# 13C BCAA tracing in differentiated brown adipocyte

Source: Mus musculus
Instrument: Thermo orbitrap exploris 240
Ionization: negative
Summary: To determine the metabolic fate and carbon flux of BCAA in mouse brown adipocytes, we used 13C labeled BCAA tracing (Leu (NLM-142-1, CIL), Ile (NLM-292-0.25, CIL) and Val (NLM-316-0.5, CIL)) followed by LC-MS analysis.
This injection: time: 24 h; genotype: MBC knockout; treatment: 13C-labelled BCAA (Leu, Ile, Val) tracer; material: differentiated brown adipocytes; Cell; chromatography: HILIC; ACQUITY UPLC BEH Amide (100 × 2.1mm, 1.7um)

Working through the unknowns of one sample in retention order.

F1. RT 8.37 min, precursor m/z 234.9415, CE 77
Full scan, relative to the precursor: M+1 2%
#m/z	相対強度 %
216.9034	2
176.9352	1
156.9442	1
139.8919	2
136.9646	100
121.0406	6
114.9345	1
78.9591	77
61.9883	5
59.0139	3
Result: C2H5O9P2-; most likely C2H6O9P2 as [M-H]-. No structure assigned.
Ranked candidates for C2H6O9P2 [M-H]-: 0.19 phosphono 2-phosphonooxyacetate, O=C(COP(=O)(O)O)OP(=O)(O)O; 0.07 O=C(O)COP(=O)(O)OP(=O)(O)O (in silico); 0.03 O=C(O)C(OP(=O)(O)O)P(=O)(O)O (in silico); 0.71 something else
Peak assignments: 136.9646 = C2H2O5P- (loss of H3PO4); 78.9591 = O3P-

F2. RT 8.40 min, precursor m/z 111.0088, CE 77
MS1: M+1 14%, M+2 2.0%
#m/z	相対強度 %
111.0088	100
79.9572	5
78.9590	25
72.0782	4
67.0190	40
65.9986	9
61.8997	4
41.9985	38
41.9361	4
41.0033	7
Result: Tentatively 2-Furoic acid, O=C(O)c1ccco1 (C5H4O3, [M-H]-).

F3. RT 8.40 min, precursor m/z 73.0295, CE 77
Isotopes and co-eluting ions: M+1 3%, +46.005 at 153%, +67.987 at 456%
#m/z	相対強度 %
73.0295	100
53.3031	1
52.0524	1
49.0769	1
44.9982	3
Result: Ion formula C3H5O2-; adduct and structure open.

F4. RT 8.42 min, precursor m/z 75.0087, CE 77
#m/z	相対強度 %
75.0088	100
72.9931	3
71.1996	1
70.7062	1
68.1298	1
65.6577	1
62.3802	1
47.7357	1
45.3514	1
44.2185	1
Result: Ion formula C2H3O3-; adduct and structure open. A better scan would help confirm this.

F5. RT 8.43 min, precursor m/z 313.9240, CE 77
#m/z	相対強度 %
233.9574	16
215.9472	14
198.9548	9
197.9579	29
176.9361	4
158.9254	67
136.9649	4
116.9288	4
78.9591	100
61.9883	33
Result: Mass differences fit HPO3 to 233.9574, H3PO4 to 215.9472. Formula: undetermined. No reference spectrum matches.

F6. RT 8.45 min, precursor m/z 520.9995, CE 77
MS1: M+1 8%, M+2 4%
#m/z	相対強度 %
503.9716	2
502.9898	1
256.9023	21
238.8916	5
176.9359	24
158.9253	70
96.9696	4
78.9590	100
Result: C10H16N6O13P3-; most likely C10H17N6O13P3 as [M-H]-. No structure assigned. Some main peaks are unassigned, so the spectrum may be mixed.

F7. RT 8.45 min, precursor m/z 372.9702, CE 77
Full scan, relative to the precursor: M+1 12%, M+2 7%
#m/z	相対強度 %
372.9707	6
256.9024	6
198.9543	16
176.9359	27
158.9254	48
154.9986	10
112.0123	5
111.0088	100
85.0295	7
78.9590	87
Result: Small ions: 111.0088 C5H3O3-, 85.0295 C4H5O2-. Formula: undetermined. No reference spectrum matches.

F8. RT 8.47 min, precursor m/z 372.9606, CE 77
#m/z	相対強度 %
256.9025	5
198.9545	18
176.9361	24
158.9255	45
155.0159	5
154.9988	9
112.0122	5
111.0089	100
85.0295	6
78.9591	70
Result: Likely inorganic or metal-containing ion. The spectrum may be mixed.
